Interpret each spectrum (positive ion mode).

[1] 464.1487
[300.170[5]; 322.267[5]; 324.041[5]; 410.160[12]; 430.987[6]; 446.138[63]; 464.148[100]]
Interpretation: Neutral losses: H2O to 446.138. RT 2.0 min.

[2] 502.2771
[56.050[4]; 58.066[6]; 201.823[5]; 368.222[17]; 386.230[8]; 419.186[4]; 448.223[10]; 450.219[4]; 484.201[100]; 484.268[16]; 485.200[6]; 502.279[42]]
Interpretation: Neutral losses: H2O to 484.268. Small ions: 58.066 C3H8N+. RT 1.9 min.

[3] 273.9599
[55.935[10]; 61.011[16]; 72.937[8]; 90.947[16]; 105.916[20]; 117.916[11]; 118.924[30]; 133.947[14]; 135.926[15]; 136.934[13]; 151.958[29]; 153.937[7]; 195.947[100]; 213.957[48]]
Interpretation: Likely inorganic or metal-containing ion. RT 2.0 min.

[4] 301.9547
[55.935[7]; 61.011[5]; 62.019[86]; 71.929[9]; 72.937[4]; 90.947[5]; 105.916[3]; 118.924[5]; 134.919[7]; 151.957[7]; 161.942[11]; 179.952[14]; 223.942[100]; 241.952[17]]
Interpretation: Likely inorganic or metal-containing ion. RT 2.0 min.

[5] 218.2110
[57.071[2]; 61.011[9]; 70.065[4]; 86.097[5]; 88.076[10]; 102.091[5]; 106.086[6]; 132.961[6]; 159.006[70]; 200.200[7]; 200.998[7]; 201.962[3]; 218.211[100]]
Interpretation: Ion formula C12H28NO2+; adduct and structure open. RT 2.0 min.

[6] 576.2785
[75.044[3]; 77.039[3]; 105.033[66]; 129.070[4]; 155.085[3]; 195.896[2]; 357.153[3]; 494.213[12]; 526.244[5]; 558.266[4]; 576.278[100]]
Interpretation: Tentative formulas, best first: C30H42NO10+ (score 0.33, explains 94%); C23H47NO13P+ (score 0.32, explains 94%); C28H43NNaO10+ (score 0.32, explains 94%). Small ions: 129.070 C10H9+. RT 1.9 min.

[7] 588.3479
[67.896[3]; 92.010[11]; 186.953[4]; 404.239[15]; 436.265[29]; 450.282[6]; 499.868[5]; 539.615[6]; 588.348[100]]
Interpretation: Tentatively JSTX-3, NCCCNCCCCNCCC(=O)NCCCCCNC(=O)C(CC(N)=O)NC(=O)Cc1ccc(O)cc1O (C27H47N7O6, [M+Na]+). RT 2.0 min.

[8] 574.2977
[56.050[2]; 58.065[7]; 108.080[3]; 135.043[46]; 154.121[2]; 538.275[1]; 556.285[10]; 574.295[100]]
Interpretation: Tentative formulas, best first: C29H45NNaO9+ (score 0.82, explains 85%). Top candidate: [M+Na]+ of C29H45NO9. Assuming C29H45NNaO9+: assigned ions: 556.285 C29H43NNaO8+, 154.121 C7H17NNaO+, 135.043 C6H8NaO2+, 108.080 C7H10N+, 58.065 C3H8N+, 56.050 C3H6N+. Neutral losses: H2O to 556.285. RT 2.0 min.

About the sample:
Instrument: LTQ Orbitrap
Preparation in this study: Pure compounds analysed by LC-MS/MS on an LTQ Orbitrap in positive ion mode.
Run type: standard
Method: LTQ Orbitrap, positive mode
Material: pure plant-isolated natural compound
Data set: MSMS-Chooser-[PF078-Stds-01]
Repository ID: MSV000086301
